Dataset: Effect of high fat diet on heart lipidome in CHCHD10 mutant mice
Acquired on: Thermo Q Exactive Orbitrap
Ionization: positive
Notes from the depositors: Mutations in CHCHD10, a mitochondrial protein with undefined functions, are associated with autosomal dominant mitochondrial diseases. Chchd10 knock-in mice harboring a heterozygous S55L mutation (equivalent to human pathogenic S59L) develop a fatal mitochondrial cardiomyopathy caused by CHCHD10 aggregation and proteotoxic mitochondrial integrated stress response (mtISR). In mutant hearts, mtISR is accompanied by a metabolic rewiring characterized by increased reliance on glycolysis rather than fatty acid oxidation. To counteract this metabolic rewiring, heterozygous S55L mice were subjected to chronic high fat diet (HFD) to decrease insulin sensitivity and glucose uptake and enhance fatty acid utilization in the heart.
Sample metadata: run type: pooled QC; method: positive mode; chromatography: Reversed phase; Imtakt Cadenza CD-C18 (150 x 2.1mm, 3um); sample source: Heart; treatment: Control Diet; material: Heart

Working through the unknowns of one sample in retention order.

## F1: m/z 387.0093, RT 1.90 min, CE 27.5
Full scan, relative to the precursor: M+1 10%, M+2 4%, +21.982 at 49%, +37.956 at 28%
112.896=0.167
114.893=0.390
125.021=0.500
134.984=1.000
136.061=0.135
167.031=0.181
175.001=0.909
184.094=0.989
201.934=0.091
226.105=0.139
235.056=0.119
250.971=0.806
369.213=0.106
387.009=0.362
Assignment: [M+K]+ of C10H13N4O8P; best candidate, uncertain: Inosine-5'-monophosphate, O=c1nc[nH]c2c1ncn2C1OC(COP(=O)(O)O)C(O)C1O. Estimated probability 0.56.
Structure candidates for C10H13N4O8P [M+K]+, most likely first: Inosine-5'-monophosphate, O=c1nc[nH]c2c1ncn2C1OC(COP(=O)(O)O)C(O)C1O (0.56) | something else (0.44)
Peak assignments: 125.021: C4H3N3O2+• | 250.971: C5H9KO7P+ | 387.009: precursor

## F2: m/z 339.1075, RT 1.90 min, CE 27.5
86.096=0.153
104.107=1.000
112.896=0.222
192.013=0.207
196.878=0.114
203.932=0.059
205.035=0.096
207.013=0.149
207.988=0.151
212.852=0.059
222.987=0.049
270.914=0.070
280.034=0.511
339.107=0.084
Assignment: Neutral losses: C3H9N to 280.034. Fragments with one fitting formula: 104.107 C5H14NO+, 86.096 C5H12N+.

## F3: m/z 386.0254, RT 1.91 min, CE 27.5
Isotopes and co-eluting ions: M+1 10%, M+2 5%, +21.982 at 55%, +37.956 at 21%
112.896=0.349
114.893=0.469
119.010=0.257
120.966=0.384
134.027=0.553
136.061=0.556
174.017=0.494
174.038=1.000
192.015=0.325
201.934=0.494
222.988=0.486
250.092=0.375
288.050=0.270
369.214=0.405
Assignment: [M+K]+ of C10H14N5O7P; probably adenosine 5'-monophosphate, Nc1ncnc2c1ncn2C1OC(COP(=O)(O)O)C(O)C1O or a near isomer. Estimated probability 0.72.
Structure candidates for C10H14N5O7P [M+K]+, most likely first: adenosine 5'-monophosphate, Nc1ncnc2c1ncn2C1OC(COP(=O)(O)O)C(O)C1O (0.40) | something else (0.60)
Peak assignments: 136.061: C5H6N5+ | 222.988: C3H9KN2O5P+ | 288.050: C10H11KN5O3+ (loss of H3PO4)

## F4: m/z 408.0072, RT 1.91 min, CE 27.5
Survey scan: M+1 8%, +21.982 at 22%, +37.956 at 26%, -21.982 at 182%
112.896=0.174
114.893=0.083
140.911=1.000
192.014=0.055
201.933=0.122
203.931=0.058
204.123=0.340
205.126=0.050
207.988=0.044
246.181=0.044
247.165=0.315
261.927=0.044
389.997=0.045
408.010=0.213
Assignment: Tentative composition C10H13KN5NaO7P+. Another ion of the same compound would help confirm this. Some main peaks are unassigned, so the spectrum may be mixed.

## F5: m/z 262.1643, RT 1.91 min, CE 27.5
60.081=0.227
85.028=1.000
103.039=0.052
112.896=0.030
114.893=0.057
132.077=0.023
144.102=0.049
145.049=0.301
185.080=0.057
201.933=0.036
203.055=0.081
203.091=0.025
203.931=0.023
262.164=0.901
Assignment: A weak lead: CAR 5:0;O, C12H23NO5, [M+H]+. Estimated probability 0.58. The spectrum may be mixed.
Peak assignments: 60.081: C3H10N+ | 85.028: C4H5O2+ | 103.039: C4H7O3+ | 144.102: C7H14NO2+ | 145.049: C6H9O4+ | 185.080: C9H13O4+ (loss of C3H11NO) | 262.164: precursor

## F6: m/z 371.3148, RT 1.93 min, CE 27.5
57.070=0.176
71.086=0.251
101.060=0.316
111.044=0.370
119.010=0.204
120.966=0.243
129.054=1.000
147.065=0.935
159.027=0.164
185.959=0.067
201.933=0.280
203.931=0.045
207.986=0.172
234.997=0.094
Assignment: Likely Di(2-ethylhexyl) adipate, CCCCC(CC)COC(=O)CCCCC(=O)OCC(CC)CCCC (C22H42O4, [M+H]+). Likely class: Fatty Acyls. Estimated probability 0.85. The spectrum may be mixed.
Structure candidates for C22H42O4 [M+H]+, most likely first: Di(2-ethylhexyl) adipate, CCCCC(CC)COC(=O)CCCCC(=O)OCC(CC)CCCC (0.85) | something else (0.15)
Peak assignments: 57.070: C4H9+ (piece *CCCC) | 71.086: C5H11+ | 101.060: C5H9O2+ | 111.044: C6H7O2+ | 129.054: C6H9O3+ | 147.065: C6H11O4+

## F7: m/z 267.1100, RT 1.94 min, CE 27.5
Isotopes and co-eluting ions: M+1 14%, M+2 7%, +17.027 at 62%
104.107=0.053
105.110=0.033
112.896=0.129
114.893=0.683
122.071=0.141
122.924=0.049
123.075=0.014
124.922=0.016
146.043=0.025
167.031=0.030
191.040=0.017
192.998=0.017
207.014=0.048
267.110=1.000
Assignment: Fragments with one fitting formula: 122.071 C6H8N3+, 104.107 C5H14NO+.

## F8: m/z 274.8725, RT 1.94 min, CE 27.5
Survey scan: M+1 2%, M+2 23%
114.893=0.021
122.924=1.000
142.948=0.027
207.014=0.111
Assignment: Likely inorganic or metal-containing ion. A better scan would help confirm this. Estimated probability 0.78.

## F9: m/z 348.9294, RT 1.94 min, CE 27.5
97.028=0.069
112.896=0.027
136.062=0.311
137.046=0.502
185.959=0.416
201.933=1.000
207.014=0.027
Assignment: Fragments with one fitting formula: 137.046 C5H5N4O+, 136.062 C5H6N5+, 97.028 C5H5O2+. The spectrum may be mixed.

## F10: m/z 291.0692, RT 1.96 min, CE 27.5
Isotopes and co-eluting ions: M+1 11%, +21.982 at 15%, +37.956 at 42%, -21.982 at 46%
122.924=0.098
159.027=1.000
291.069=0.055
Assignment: [M+Na]+ of C10H12N4O5; a weak lead is Inosine, O=c1nc[nH]c2c1ncn2C1OC(CO)C(O)C1O or something close to it. Estimated probability 0.52.
Structure candidates for C10H12N4O5 [M+Na]+, most likely first: Inosine, O=c1nc[nH]c2c1ncn2C1OC(CO)C(O)C1O (0.41) | Allopurinol riboside, OCC1OC(n2ncc3c(O)ncnc32)C(O)C1O (0.03) | something else (0.56)
Peak assignments: 159.027: C5H4N4NaO+ | 291.069: precursor

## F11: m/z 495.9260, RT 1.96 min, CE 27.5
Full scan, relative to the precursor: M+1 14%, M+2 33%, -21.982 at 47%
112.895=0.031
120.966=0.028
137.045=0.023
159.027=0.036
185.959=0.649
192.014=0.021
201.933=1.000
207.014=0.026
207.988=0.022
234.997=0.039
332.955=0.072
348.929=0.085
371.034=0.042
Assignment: Likely inorganic or metal-containing ion. Estimated probability 0.80.

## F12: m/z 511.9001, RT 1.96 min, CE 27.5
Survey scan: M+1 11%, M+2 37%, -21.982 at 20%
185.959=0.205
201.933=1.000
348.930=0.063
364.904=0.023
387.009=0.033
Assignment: Likely inorganic or metal-containing ion. Estimated probability 0.80.

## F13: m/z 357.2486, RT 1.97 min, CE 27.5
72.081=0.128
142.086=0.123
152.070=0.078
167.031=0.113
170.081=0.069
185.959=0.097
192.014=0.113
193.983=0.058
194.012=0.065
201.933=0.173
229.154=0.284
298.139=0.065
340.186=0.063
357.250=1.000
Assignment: Tentative composition C17H33N4O4+. The call may need more than this one scan. The spectrum may be mixed.

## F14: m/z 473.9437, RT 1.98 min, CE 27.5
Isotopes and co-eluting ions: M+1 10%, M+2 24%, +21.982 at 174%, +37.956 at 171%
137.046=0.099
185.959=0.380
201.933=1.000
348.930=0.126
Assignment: Likely inorganic or metal-containing ion. Estimated probability 0.80.

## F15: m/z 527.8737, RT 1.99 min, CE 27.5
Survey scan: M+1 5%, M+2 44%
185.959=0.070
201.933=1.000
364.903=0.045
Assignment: Likely inorganic or metal-containing ion. Estimated probability 0.80.
